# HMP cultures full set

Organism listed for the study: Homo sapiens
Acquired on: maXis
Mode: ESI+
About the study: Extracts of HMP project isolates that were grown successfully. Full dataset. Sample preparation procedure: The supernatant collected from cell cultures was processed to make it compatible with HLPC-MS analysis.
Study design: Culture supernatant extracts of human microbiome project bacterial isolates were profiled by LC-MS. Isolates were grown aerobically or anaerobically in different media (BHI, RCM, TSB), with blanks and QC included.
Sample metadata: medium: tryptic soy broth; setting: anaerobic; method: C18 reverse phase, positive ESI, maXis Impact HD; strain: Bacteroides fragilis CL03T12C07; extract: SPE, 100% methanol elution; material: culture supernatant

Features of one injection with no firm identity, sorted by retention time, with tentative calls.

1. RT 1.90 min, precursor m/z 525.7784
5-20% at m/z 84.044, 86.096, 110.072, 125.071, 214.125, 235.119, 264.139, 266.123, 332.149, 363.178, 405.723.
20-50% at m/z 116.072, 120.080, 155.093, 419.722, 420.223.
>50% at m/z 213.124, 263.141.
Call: Low-mass fragments fit 120.080 C8H10N+, 116.072 C5H10NO2+, 86.096 C5H12N+. No confident formula. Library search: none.

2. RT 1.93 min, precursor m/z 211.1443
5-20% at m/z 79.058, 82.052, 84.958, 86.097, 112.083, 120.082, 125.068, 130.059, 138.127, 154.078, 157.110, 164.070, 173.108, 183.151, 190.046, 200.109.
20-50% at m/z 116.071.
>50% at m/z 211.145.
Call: Assigned ions: 116.071 C5H10NO2+, 86.097 C5H12N+. [M+H]+ of C11H18N2O2; a weak lead is Cyclo(proline-leucine), CC(C)CC1NC(=O)C2CCCN2C1=O or something close to it.

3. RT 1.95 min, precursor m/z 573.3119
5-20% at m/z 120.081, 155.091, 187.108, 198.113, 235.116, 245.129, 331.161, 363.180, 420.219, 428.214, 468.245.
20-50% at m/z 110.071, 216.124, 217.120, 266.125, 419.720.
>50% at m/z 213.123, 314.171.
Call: Likely formula C26H44N4O10 ([M+H]+, ion C26H45N4O10+). A better scan would help confirm this.

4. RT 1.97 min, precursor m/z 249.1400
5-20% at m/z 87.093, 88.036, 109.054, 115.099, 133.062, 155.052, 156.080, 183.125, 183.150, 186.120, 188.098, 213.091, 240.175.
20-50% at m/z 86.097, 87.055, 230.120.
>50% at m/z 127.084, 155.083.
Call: Low-mass fragments fit 86.097 C5H12N+. No confident formula. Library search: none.

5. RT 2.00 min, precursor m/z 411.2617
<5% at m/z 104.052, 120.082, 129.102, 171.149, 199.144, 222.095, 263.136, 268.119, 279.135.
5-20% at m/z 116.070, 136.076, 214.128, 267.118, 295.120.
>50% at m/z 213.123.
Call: [M+H]+ of C20H34N4O5; probably CC(C)C(N)C(=O)NC(C(=O)N1CCCC1C(=O)N1CCCC1C(=O)O)C(C)C or a near isomer. Class: Polypeptides.
Possible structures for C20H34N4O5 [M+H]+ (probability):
  0.75 CC(C)C(N)C(=O)NC(C(=O)N1CCCC1C(=O)N1CCCC1C(=O)O)C(C)C
  0.25 not listed

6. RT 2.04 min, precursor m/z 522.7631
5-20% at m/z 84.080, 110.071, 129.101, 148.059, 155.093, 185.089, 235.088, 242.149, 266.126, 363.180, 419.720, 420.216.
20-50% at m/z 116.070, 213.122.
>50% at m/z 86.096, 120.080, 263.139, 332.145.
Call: Low-mass fragments fit 120.080 C8H10N+, 116.070 C5H10NO2+, 86.096 C5H12N+. No confident formula. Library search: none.

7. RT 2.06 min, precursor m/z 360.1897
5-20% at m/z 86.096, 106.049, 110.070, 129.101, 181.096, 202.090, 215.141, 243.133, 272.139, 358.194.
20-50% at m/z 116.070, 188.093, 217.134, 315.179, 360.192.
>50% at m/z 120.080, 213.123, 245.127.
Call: Likely formula C19H25N3O4 ([M+H]+, ion C19H26N3O4+). A better scan would help confirm this.
Possible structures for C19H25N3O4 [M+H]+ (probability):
  0.24 Phe-Pro-Pro, NC(Cc1ccccc1)C(=O)N1CCCC1C(=O)N1CCCC1C(=O)O
  0.04 Pro-Phe-Pro, O=C(NC(Cc1ccccc1)C(=O)N1CCCC1C(=O)O)C1CCCN1
  0.72 not listed

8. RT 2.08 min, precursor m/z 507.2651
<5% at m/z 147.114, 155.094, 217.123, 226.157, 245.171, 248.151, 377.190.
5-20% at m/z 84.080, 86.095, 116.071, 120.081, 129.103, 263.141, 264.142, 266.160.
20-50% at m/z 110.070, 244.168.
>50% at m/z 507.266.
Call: Low-mass fragments fit 120.081 C8H10N+, 116.071 C5H10NO2+, 84.080 C5H10N+. No confident formula. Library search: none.

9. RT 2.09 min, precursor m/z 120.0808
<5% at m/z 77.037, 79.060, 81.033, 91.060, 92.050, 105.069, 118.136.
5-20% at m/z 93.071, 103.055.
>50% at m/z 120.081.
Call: Neutral losses: HCN to 93.071, C2H4 to 92.050. The ion is C8H10N+. A better scan would help confirm this.

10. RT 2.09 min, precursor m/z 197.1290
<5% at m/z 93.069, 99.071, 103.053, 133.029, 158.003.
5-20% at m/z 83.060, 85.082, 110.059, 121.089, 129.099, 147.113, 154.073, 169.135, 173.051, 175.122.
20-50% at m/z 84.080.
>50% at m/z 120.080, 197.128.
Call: Neutral losses: CO to 169.135. Best ion formula, uncertain: C10H17N2O2+.

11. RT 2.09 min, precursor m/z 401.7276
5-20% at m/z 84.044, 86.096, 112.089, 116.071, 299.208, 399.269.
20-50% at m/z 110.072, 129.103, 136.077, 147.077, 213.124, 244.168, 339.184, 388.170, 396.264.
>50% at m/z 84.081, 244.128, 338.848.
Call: Low-mass fragments fit 129.103 C6H13N2O+, 86.096 C5H12N+, 84.081 C5H10N+. No confident formula. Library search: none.

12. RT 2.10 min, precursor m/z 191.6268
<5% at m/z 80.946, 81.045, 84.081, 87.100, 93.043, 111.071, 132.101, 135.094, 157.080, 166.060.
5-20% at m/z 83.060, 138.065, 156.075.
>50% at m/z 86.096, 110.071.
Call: No confident formula. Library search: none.

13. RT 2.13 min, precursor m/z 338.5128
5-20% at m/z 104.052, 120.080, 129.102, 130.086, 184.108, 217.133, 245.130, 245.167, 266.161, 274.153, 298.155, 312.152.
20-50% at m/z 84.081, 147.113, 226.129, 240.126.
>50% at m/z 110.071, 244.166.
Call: Low-mass fragments fit 120.080 C8H10N+, 84.081 C5H10N+. No confident formula. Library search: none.

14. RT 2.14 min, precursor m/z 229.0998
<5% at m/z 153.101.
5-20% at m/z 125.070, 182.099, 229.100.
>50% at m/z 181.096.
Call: Neutral losses: CH4S to 181.096. [M+H]+ of C10H16N2O2S; a weak lead is cyclo(methionylpropyl), CSCCC1NC(=O)C2CCCN2C1=O or something close to it.
Possible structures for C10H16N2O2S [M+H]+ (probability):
  0.60 cyclo(methionylpropyl), CSCCC1NC(=O)C2CCCN2C1=O
  0.40 not listed

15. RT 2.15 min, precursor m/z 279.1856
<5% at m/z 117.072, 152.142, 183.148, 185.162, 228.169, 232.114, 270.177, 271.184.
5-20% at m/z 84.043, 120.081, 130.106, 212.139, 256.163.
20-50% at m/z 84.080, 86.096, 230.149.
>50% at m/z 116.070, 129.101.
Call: Best ion formula, uncertain: C19H23N2+. A better scan would help confirm this. Much of the strong signal is not assigned to this ion.

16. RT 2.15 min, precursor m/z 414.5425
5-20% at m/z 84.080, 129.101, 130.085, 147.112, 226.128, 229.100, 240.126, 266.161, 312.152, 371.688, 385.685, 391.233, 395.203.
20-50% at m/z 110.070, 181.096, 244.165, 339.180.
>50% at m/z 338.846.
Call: Low-mass fragments fit 147.112 C6H15N2O2+, 84.080 C5H10N+. No confident formula. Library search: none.

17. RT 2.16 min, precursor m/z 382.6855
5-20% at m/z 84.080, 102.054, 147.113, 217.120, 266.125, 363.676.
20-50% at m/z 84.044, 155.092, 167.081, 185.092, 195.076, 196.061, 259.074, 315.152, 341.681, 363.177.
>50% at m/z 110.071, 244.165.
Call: Low-mass fragments fit 102.054 C4H8NO2+, 84.080 C5H10N+, 84.044 C4H6NO+. No confident formula. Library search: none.

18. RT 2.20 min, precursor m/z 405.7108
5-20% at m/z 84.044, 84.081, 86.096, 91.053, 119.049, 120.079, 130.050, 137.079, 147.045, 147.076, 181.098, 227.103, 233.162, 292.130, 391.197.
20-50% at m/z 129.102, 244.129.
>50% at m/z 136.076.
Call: Low-mass fragments fit 130.050 C5H8NO3+, 86.096 C5H12N+, 84.081 C5H10N+. No confident formula. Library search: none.

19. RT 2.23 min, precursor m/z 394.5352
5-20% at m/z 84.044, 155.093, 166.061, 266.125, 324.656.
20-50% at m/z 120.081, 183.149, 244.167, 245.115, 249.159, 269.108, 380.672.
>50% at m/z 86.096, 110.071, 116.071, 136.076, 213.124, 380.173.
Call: Low-mass fragments fit 120.081 C8H10N+, 116.071 C5H10NO2+, 86.096 C5H12N+. No confident formula. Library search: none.

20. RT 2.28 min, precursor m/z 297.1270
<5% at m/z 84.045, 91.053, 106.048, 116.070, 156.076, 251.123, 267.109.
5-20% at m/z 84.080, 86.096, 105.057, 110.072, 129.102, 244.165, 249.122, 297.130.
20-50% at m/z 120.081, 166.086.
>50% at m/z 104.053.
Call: Neutral losses: CH4S to 249.122. [M+H]+ of C14H20N2O3S; a weak lead is H-Met-Phe-OH, CSCCC(N)C(=O)NC(Cc1ccccc1)C(=O)O or something close to it. Class: Carboxylic acids and derivatives.
Possible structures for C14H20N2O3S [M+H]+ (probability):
  0.68 H-Met-Phe-OH, CSCCC(N)C(=O)NC(Cc1ccccc1)C(=O)O
  0.32 not listed

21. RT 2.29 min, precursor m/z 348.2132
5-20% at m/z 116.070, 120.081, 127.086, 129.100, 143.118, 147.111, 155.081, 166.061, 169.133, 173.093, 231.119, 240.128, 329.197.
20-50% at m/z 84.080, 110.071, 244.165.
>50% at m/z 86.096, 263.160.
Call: Low-mass fragments fit 120.081 C8H10N+, 86.096 C5H12N+, 84.080 C5H10N+. Ranked ion formulas (unconfirmed): C15H30N3O6+, score 0.15. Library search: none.

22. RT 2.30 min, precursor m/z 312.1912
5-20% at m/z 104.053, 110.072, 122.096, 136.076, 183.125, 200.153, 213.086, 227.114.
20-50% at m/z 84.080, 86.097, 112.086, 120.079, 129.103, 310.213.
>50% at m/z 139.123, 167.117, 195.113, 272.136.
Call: Low-mass fragments fit 139.123 C8H15N2+, 129.103 C6H13N2O+, 84.080 C5H10N+. Ranked ion formulas (unconfirmed): C15H26N3O4+, score 0.26. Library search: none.

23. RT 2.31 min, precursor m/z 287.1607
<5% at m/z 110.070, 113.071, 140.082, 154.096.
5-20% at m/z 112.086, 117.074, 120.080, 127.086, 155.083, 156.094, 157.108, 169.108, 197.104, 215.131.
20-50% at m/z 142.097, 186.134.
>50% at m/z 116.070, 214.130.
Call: Low-mass fragments fit 120.080 C8H10N+, 116.070 C5H10NO2+. No confident formula. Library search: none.

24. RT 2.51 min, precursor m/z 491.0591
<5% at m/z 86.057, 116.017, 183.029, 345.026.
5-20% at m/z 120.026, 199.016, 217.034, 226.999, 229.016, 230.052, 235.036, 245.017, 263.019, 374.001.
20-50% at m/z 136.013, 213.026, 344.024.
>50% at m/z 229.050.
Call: Ranked ion formulas (unconfirmed): C12H21N4O13P2+, score 0.14. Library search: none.

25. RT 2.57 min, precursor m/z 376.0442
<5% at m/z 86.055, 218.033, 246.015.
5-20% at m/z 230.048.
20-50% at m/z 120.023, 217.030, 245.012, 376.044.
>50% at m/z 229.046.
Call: Ranked ion formulas (unconfirmed): C12H14N3O9S+, score 0.35. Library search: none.
